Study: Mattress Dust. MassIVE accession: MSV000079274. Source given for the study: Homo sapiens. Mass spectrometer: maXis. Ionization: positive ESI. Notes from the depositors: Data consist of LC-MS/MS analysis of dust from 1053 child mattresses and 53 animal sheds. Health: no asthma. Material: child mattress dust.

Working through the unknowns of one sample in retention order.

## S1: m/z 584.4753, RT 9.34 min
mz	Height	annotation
584.472	11	precursor
568.448	9
567.444	43	C30H63O9+ (NH3 lost)
435.360	6
371.227	25	C16H35O9+
330.311	6
329.303	7
327.200	10	C14H31O8+
286.278	7
285.278	23	C18H37O2+
283.176	9	C12H27O7+
241.250	9	C16H33O+
239.149	6	C10H23O6+
222.134	7	C9H20NO5+
221.137	14	C10H21O5+
198.227	6
197.226	10	C14H29+
195.120	6
178.113	11
177.112	85
161.114	7
141.165	7	C10H21+
134.088	14
133.085	100
127.144	10
113.132	6	C8H17+
99.117	8	C7H15+
89.059	9	C4H9O2+
Assignment: Tentatively CCCCCCCCCCCCCCOCCOCCOCCOCCOCCOCCOCCOCCO or a related isomer (C30H62O9, [M+NH4]+). Class: Organooxygen compounds. Estimated probability 0.52.
Candidates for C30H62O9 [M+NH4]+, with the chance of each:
- 0.52 CCCCCCCCCCCCCCOCCOCCOCCOCCOCCOCCOCCOCCO
- 0.48 other

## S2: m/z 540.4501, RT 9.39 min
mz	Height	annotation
524.420	13
523.417	29	C28H59O8+ (NH3 lost)
435.368	6	C24H51O6+ (C4H11NO2 lost)
391.345	5
330.307	5
329.305	11
328.204	7
327.202	31	C14H31O8+
286.281	9
285.278	15	C18H37O2+
283.174	13	C12H27O7+
265.163	5	C12H25O6+
241.252	9	C16H33O+
239.149	17	C10H23O6+
221.137	9
198.230	10
197.224	16	C14H29+
195.122	6	C8H19O5+
178.116	8
177.111	92
175.098	6	C8H15O4+
161.120	5
155.178	7	C11H23+
141.163	6	C10H21+
134.091	6
133.085	100
117.092	5	C6H13O2+
97.101	7	C7H13+
Assignment: Ion C28H62NO8+, likely [M+NH4]+ of C28H58O8; structure open. Class: Organooxygen compounds. This scan alone may not settle the call. Estimated probability 0.85.
Candidates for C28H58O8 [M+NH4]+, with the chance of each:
- 0.36 CCCCCCCCCCCCCCOCCOCCOCCOCCOCCOCCOCCO
- 0.64 other

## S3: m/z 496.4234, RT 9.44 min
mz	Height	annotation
480.403	11
479.385	23
435.362	6
285.276	18
284.176	15
283.264	10
283.174	60	C12H27O7+
265.163	6	C12H25O6+
241.250	13	C16H33O+
239.147	32	C10H23O6+
221.135	12
197.229	15
195.120	14	C8H19O5+
178.113	12
177.110	68
155.177	7
151.097	9	C6H15O4+
141.157	9
135.095	7
134.088	14
133.085	100
113.133	6	C8H17+
Assignment: Ion C26H58NO7+, likely [M+NH4]+ of C26H54O7; structure open. This scan alone may not settle the call. Estimated probability 0.81.
Candidates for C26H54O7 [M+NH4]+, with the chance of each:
- 0.35 3,6,9,12,15,18-Hexaoxadotriacontan-1-ol, CCCCCCCCCCCCCCOCCOCCOCCOCCOCCOCCO
- 0.06 CCCCCCCCCCCCC(C)OCCOCCOCCOCCOCCOCCO (in silico)
- 0.59 other

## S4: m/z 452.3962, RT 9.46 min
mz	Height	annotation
436.369	10
435.364	31	C24H51O6+ (NH3 lost)
239.147	68	C10H23O6+
197.227	15	C14H29+
195.120	25
177.111	52
151.095	23	C6H15O4+
141.160	10
134.086	10
133.085	100
Assignment: Tentatively CCCCCCCCCCCCCCOCCOCCOCCOCCOCCO or a related isomer (C24H50O6, [M+NH4]+). Class: Organooxygen compounds. Estimated probability 0.50.
Candidates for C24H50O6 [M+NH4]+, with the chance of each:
- 0.43 CCCCCCCCCCCCCCOCCOCCOCCOCCOCCO
- 0.05 CCCCCCCCCCCCC(C)OCCOCCOCCOCCOCCO (in silico)
- 0.52 other

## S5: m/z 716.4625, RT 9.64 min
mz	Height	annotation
716.459	100	precursor
507.268	2
422.244	2
419.224	3
377.216	5
333.190	2
311.293	3	C20H39O2+
210.114	2
177.112	7
144.078	5
133.085	4
Assignment: Ion formula probably C34H70NO12S+. This scan alone may not settle the call. Estimated probability 0.73.

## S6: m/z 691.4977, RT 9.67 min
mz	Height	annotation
691.497	100	precursor
455.333	2	C24H48NaO6+
441.311	2
421.241	3	C18H38NaO9+
377.215	5
333.186	2
265.162	2	C12H25O6+
221.138	3	C10H21O5+
210.118	3
199.097	2	C10H15O4+
188.104	3
177.112	6
166.089	3
144.077	3
133.085	6
124.077	4
Assignment: Ion C35H72NaO11+, likely [M+Na]+ of C35H72O11; structure open. This scan alone may not settle the call. Estimated probability 0.74.
Candidates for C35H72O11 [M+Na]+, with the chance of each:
- 0.32 CCCCCCCCCCCCCCCOCCOCCOCCOCCOCCOCCOCCOCCOCCOCCO
- 0.06 CCCCCCCCCCCCCOCCOCCOCCOCCOCCOCCOCCOCCOCCOCCOCC
- 0.03 CCCCCCCCCCCCOCC(C)OCC(C)OCC(C)OCCOCCOCCOCCOCCOCCOCCO
- 0.59 other

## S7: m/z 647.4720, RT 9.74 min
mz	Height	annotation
647.473	100	precursor
644.420	1
455.346	1
421.237	1	C18H38NaO9+
377.213	2	C16H34NaO8+
333.191	1
331.182	1
311.293	1	C20H39O2+
289.166	1	C14H25O6+
221.138	1	C10H21O5+
210.113	1
188.100	1
177.111	3
175.097	1	C8H15O4+
166.090	1
144.076	3
133.086	2
Assignment: Ion C33H68NaO10+, likely [M+Na]+ of C33H68O10; structure open. Estimated probability 0.74.
Candidates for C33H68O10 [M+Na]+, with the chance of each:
- 0.39 CCCCCCCCCCCCCCCOCCOCCOCCOCCOCCOCCOCCOCCOCCO
- 0.12 CCCCCCCCCCCCCOCCOCCOCCOCCOCCOCCOCCOCCOCCOCC
- 0.05 CCCCCCCCCCCCOCC(C)OCC(C)OCC(C)OCCOCCOCCOCCOCCOCCO
- 0.44 other

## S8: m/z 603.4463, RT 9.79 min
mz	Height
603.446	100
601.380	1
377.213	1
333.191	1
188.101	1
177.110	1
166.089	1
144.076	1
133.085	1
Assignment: Ion C31H64NaO9+, likely [M+Na]+ of C31H64O9; structure open.

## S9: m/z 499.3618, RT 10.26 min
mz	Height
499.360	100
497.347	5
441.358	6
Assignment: Ion C26H52NaO7+, likely [M+Na]+ of C26H52O7; structure open. This scan alone may not settle the call. Estimated probability 0.74.
Candidates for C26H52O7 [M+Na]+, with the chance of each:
- 0.33 CCCCCCCCCCCCCCCC(=O)OCCOCCOCCOCCOCCO
- 0.05 CCCCCCCCOCCOCCOCCOCCOCCOC(=O)CCCCCCC
- 0.62 other

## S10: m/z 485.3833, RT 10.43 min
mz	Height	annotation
485.381	100	precursor
380.389	1
369.357	1
368.361	5
367.355	21	C24H47O2+ (C2H7NaO4 lost)
Assignment: Ion C26H54NaO6+, likely [M+Na]+ of C26H54O6; structure open. This ion alone may not settle the call. Estimated probability 0.86.

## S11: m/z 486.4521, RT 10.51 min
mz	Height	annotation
486.450	16	precursor
483.308	4
369.364	10
368.359	29
367.356	100	C24H47O2+ (C5H13NO2 lost)
353.334	5
Assignment: Ion formula probably C29H60NO4+. Estimated probability 0.76.

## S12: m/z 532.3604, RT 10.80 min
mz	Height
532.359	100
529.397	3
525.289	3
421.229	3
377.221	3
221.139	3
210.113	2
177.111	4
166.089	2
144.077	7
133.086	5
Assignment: Tentative formulas, best first: C31H50NO6+ (65% of fragment height); C26H50N3O8+ (65% of fragment height). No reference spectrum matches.

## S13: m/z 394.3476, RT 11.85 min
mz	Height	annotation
394.346	100	precursor
324.261	3
323.259	7
322.254	4	C23H32N+ from *C(C)(C)c1ccc(Nc2ccc(C(C)(C)CC(C)(C)C)cc2)cc1
135.103	3
134.097	20	C9H12N+
Assignment: Likely DODPA, CC(C)(C)CC(C)(C)c1ccc(Nc2ccc(C(C)(C)CC(C)(C)C)cc2)cc1 (C28H43N, [M+H]+). Class: Benzene and substituted derivatives. Estimated probability 0.71.
Candidates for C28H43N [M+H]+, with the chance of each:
- 0.71 DODPA, CC(C)(C)CC(C)(C)c1ccc(Nc2ccc(C(C)(C)CC(C)(C)C)cc2)cc1
- 0.12 CCCCCC(C)(C)c1ccc(Nc2ccc(C(C)(C)CCCCC)cc2)cc1
- 0.04 CCC(C)(C)C(C)(C)c1ccc(Nc2ccc(C(C)(C)C(C)(C)CC)cc2)cc1
- 0.13 other

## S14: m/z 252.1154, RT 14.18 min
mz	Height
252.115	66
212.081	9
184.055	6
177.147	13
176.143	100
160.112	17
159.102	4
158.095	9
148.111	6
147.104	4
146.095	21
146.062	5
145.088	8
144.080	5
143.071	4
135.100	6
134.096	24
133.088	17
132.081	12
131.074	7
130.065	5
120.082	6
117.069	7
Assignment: Tentative formulas, best first: C14H19ClNO+ (84% of fragment height); C12H18N3OS+ (84% of fragment height). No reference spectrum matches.

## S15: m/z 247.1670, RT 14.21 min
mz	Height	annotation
189.116	6
165.114	12	C8H13N4+ (C4H6N2 lost)
148.087	27	C8H10N3+ (C4H9N3 lost)
125.090	6
124.088	100	C6H10N3+ (C6H9N3 lost)
107.061	7	C6H7N2+ (C6H12N4 lost)
Assignment: Ion formula probably C12H19N6+. Estimated probability 0.74.
